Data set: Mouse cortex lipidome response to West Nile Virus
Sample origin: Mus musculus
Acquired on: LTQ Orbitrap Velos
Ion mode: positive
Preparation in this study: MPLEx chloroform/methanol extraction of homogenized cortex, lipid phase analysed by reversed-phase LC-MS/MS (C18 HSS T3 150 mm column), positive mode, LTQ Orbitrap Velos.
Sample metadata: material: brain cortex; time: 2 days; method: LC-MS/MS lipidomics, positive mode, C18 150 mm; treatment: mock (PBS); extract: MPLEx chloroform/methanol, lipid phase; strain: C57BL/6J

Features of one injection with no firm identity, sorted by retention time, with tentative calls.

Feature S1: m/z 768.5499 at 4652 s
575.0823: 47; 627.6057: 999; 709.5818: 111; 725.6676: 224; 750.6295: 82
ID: Tentative composition C43H79NO8P+. This scan alone may not settle the call. Much of the strong signal is not assigned to this ion.

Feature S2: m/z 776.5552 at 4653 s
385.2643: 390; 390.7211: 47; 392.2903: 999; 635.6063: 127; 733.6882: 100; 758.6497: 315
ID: Likely formula C45H78NO7P ([M+H]+, ion C45H79NO7P+). Estimated probability 0.74.
Peak assignments: m/z 392.2903 C20H43NO4P+

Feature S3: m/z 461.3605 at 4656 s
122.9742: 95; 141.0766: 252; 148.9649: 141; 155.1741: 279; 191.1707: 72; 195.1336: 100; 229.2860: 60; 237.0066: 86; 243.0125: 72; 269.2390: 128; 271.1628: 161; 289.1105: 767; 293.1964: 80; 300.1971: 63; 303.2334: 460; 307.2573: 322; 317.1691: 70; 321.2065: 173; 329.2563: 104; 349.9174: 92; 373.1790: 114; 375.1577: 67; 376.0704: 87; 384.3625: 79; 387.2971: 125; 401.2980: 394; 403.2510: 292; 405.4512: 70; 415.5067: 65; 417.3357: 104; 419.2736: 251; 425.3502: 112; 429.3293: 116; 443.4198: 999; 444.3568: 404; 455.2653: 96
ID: Tentative composition C29H49O4+. This scan alone may not settle the call.

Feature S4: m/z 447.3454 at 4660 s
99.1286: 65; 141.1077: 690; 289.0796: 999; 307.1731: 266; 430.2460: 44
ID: Tentative composition C28H47O4+. This scan alone may not settle the call. Much of the strong signal is not assigned to this ion.

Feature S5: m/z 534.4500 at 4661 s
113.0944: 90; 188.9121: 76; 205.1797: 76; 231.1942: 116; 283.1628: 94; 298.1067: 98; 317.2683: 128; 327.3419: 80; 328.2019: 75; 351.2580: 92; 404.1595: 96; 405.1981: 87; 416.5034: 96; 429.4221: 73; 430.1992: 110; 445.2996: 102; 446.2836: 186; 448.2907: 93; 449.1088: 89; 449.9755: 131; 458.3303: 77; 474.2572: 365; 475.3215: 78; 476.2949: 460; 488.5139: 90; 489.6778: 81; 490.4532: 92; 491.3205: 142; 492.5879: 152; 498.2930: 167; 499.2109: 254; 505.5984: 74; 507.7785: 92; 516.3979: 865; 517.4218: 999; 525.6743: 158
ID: Tentative composition C33H60NO4+.

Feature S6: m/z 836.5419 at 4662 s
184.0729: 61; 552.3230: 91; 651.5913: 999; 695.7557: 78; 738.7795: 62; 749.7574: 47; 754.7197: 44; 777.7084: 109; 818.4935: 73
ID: Tentative composition C46H79NO10P+. This scan alone may not settle the call.

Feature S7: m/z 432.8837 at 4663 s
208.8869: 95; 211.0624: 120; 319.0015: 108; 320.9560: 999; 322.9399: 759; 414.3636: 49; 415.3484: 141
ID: Reads as inorganic or metal-containing ion. This scan alone may not settle the call. Estimated probability 0.78.

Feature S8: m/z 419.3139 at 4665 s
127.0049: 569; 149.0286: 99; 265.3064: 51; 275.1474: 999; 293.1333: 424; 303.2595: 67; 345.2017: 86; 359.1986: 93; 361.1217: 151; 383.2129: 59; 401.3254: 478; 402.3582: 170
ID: The ion is C26H43O4+. This scan alone may not settle the call. Much of the strong signal is not assigned to this ion.
